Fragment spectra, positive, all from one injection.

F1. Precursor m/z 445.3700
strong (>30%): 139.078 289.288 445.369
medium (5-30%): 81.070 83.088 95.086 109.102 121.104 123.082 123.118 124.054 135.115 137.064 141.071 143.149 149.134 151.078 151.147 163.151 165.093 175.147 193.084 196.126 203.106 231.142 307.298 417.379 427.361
Tentative composition C29H49O3+. RT = 494 s

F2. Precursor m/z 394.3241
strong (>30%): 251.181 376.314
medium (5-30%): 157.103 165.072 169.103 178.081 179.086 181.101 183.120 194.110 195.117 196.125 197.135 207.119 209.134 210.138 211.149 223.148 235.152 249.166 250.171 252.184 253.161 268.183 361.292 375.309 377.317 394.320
Losses from the precursor: H2O to 376.314. By mass alone: 157.103 C12H13+. RT = 495 s

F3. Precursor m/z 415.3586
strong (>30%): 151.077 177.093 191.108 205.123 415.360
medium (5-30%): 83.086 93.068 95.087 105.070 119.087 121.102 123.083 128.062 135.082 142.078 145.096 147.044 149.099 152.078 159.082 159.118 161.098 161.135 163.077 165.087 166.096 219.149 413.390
Tentative composition C28H47O2+. RT = 495 s.
Structure candidates for C28H46O2 [M+H]+, most likely first: CC(=CCCC1(C)CCc2cc(O)c(C)c(C)c2O1)CCCC(C)CCCC(C)C (0.14); CC(C)=CCCC(C)CCCC(C)CCCC1(C)CCc2cc(O)c(C)c(C)c2O1 (0.13); CC(=CCCC(C)CCCC1(C)CCc2cc(O)c(C)c(C)c2O1)CCCC(C)C (0.09); CC(=CCCC(C)CCCC1(C)CCc2c(C)c(O)cc(C)c2O1)CCCC(C)C (0.08); CC(=CCCC1(C)CCc2c(C)c(O)cc(C)c2O1)CCCC(C)CCCC(C)C (0.06); not listed (0.50)
Annotated peaks: 83.086 C6H11+; 95.087 C7H11+; 105.070 C8H9+; 119.087 C9H11+; 121.102 C9H13+; 123.083 C8H11O+; 135.082 C9H11O+; 147.044 C9H7O2+; 151.077 C9H11O2+; 159.082 C11H11O+; 159.118 C12H15+; 161.098 C11H13O+; 161.135 C12H17+; 163.077 C10H11O2+; 177.093 C11H13O2+; 191.108 C12H15O2+; 205.123 C13H17O2+; 415.360 C28H47O2+ (precursor)

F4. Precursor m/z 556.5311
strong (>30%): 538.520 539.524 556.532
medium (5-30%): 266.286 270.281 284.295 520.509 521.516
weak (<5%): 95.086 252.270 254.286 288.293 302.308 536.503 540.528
Likely the lipid Cer 34:0;O3 (C34H69NO4, [M+H]+). RT = 496 s.
Annotated peaks: 252.270 C17H34N+; 266.286 C18H36N+; 270.281 C17H36NO+; 284.295 C18H38NO+; 288.293 C17H38NO2+; 520.509 C34H66NO2+; 538.520 C34H68NO3+; 556.532 C34H70NO4+ (precursor)

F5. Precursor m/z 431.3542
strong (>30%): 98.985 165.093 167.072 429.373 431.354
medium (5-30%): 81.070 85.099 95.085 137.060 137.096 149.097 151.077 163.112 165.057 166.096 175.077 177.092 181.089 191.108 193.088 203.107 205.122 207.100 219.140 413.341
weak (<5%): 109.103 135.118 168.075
Tentative composition C28H47O3+. This scan alone may not settle the call. RT = 498 s.
Annotated peaks: 81.070 C6H9+; 95.085 C7H11+; 109.103 C8H13+; 135.118 C10H15+; 137.060 C8H9O2+; 137.096 C9H13O+; 149.097 C10H13O+; 151.077 C9H11O2+; 163.112 C11H15O+; 165.057 C9H9O3+; 165.093 C10H13O2+; 167.072 C9H11O3+; 175.077 C11H11O2+; 177.092 C11H13O2+; 191.108 C12H15O2+; 193.088 C11H13O3+; 203.107 C13H15O2+; 205.122 C13H17O2+; 219.140 C14H19O2+; 413.341 C28H45O2+; 431.354 C28H47O3+ (precursor)

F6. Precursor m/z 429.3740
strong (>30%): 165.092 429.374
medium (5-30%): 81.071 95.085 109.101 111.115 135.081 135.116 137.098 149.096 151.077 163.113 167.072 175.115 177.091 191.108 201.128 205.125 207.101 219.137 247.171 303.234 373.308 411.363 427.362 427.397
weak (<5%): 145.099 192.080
Ion formula C29H49O2+; adduct and structure open. This scan alone may not settle the call. RT = 501 s.
Annotated peaks: 81.071 C6H9+; 95.085 C7H11+; 109.101 C8H13+; 135.081 C9H11O+; 135.116 C10H15+; 137.098 C9H13O+; 149.096 C10H13O+; 151.077 C9H11O2+; 163.113 C11H15O+; 165.092 C10H13O2+; 177.091 C11H13O2+; 191.108 C12H15O2+; 201.128 C14H17O+; 205.125 C13H17O2+; 219.137 C14H19O2+; 247.171 C16H23O2+; 303.234 C20H31O2+; 411.363 C29H47O+; 429.374 C29H49O2+ (precursor)

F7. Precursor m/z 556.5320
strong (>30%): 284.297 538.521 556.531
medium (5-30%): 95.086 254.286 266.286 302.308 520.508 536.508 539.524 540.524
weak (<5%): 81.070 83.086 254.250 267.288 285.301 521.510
Likely the lipid Cer 34:0;O3 (C34H69NO4, [M+H]+). RT = 502 s.
Annotated peaks: 81.070 C6H9+; 83.086 C6H11+; 95.086 C7H11+; 254.250 C16H32NO+; 254.286 C17H36N+; 266.286 C18H36N+; 284.297 C18H38NO+; 302.308 C18H40NO2+; 520.508 C34H66NO2+; 538.521 C34H68NO3+; 556.531 C34H70NO4+ (precursor)

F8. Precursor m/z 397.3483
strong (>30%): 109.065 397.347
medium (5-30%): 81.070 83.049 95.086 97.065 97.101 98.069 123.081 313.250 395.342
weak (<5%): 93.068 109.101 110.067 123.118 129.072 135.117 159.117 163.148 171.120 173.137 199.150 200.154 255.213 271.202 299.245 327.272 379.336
Tentative composition C28H45O+. Class: Steroids and steroid derivatives. RT = 502 s.
Structure candidates for C28H44O [M+H]+, most likely first: C=CC(C)CCCC(C)C1CCC2C3CCC4=CC(=O)CCC4(C)C3CCC12C (0.14); CC(C)C(C)C=CC(C)C1CCC2C3CCC4=CC(=O)CCC4(C)C3CCC12C (0.10); C=C(C)C(C)CCC(C)C1CCC2C3CCC4=CC(=O)CCC4(C)C3CCC12C (0.09); CC(C)=C(C)CCC(C)C1CCC2C3CCC4=CC(=O)CCC4(C)C3CCC12C (0.06); not listed (0.61)
Annotated peaks: 81.070 C6H9+; 83.049 C5H7O+; 95.086 C7H11+; 97.065 C6H9O+; 97.101 C7H13+; 109.065 C7H9O+; 109.101 C8H13+; 123.081 C8H11O+; 123.118 C9H15+; 129.072 C10H9+; 135.117 C10H15+; 159.117 C12H15+; 199.150 C15H19+; 255.213 C19H27+; 327.272 C23H35O+; 379.336 C28H43+

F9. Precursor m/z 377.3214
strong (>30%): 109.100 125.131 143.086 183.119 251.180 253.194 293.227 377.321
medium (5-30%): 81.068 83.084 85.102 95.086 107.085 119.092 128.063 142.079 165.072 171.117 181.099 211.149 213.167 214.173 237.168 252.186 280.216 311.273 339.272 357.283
Ion formula C28H41+; adduct and structure open. This scan alone may not settle the call. RT = 503 s

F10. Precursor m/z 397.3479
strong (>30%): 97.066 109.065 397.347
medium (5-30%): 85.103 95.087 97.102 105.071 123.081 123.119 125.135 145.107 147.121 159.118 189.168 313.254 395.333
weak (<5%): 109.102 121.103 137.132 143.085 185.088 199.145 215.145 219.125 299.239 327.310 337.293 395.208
[M+H]+ of C28H44O; best candidate, uncertain: CC(C)C(C)C=CC(C)C1CCC2C3CCC4=CC(=O)CCC4(C)C3CCC12C. RT = 504 s.
Structure candidates for C28H44O [M+H]+, most likely first: CC(C)C(C)C=CC(C)C1CCC2C3CCC4=CC(=O)CCC4(C)C3CCC12C (0.52); CCC(C=CCC1CCC2C3CCC4=CC(=O)CCC4(C)C3CCC12C)C(C)C (0.08); C=CC(C)CCCC(C)C1CCC2C3CCC4=CC(=O)CCC4(C)C3CCC12C (0.04); not listed (0.36)
Annotated peaks: 85.103 C6H13+; 95.087 C7H11+; 97.066 C6H9O+; 97.102 C7H13+; 105.071 C8H9+; 109.065 C7H9O+; 109.102 C8H13+; 121.103 C9H13+; 123.081 C8H11O+; 123.119 C9H15+; 159.118 C12H15+; 215.145 C15H19O+; 299.239 C21H31O+; 313.254 C22H33O+; 337.293 C25H37+; 397.347 C28H45O+ (precursor)

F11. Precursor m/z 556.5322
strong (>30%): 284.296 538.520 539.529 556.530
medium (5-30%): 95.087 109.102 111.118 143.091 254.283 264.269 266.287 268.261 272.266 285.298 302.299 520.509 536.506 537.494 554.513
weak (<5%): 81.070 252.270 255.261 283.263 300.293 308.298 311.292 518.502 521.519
Likely the lipid Cer 34:0;O3 (C34H69NO4, [M+H]+). RT = 504 s.
Annotated peaks: 81.070 C6H9+; 95.087 C7H11+; 109.102 C8H13+; 111.118 C8H15+; 252.270 C17H34N+; 264.269 C18H34N+; 266.287 C18H36N+; 283.263 C18H35O2+; 284.296 C18H38NO+; 300.293 C18H38NO2+; 520.509 C34H66NO2+; 538.520 C34H68NO3+; 556.530 C34H70NO4+ (precursor)

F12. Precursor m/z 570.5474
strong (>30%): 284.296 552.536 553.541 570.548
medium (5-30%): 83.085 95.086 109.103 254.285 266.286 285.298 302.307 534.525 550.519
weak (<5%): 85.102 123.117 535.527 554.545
A weak lead: Cer 35:0;O3, C35H71NO4, [M+H]+. RT = 510 s.
Annotated peaks: 83.085 C6H11+; 95.086 C7H11+; 109.103 C8H13+; 254.285 C17H36N+; 266.286 C18H36N+; 284.296 C18H38NO+; 302.307 C18H40NO2+; 534.525 C35H68NO2+; 552.536 C35H70NO3+

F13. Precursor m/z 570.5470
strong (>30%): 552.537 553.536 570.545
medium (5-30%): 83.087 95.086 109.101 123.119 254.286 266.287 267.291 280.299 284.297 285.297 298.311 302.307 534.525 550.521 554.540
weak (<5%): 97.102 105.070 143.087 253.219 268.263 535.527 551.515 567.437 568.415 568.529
A weak lead: Cer 35:0;O3, C35H71NO4, [M+H]+. RT = 513 s.
Annotated peaks: 83.087 C6H11+; 95.086 C7H11+; 109.101 C8H13+; 123.119 C9H15+; 143.087 C11H11+; 254.286 C17H36N+; 266.287 C18H36N+; 268.263 C17H34NO+; 284.297 C18H38NO+; 298.311 C19H40NO+; 302.307 C18H40NO2+; 534.525 C35H68NO2+; 552.537 C35H70NO3+; 570.545 C35H72NO4+ (precursor)

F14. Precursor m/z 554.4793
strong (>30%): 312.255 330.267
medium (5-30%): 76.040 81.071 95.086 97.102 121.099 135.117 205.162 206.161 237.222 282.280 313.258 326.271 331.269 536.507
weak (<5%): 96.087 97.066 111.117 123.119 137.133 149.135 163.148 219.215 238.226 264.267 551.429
[M+H]+ of C33H63NO5; a weak lead is CC(C)CCCCCCCCCCCC(=O)OC(CCCCCCCCCCC(C)C)CC(=O)NCC(=O)O or something close to it. RT = 514 s.
Structure candidates for C33H63NO5 [M+H]+, most likely first: Topostin B-553, CCCCCCCCCCCCCC(CC(=O)NCC(=O)O)OC(=O)CCCCCCCCCCCC(C)C (0.17); CC(C)CCCCCCCCCCCC(=O)OC(CCCCCCCCCCC(C)C)CC(=O)NCC(=O)O (0.14); not listed (0.69)
Annotated peaks: 76.040 C2H6NO2+; 81.071 C6H9+; 95.086 C7H11+; 97.102 C7H13+; 135.117 C10H15+; 137.133 C10H17+; 149.135 C11H17+; 163.148 C12H19+; 237.222 C16H29O+; 282.280 C18H36NO+; 312.255 C18H34NO3+; 326.271 C19H36NO3+; 330.267 C18H36NO4+

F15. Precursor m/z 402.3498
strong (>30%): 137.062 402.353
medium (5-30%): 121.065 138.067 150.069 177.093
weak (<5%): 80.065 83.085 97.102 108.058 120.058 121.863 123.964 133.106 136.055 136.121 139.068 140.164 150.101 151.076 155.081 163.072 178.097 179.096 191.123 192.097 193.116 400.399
By mass alone: 97.102 C7H13+, 83.085 C6H11+. RT = 514 s

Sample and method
Species: Homo sapiens
MS platform: maXis
Study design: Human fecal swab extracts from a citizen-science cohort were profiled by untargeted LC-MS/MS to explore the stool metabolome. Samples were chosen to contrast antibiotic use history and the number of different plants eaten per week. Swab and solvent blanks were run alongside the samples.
Extract: 90% ethanol
Material: feces (swab extract)
Dataset: AMG 500 09202016
MassIVE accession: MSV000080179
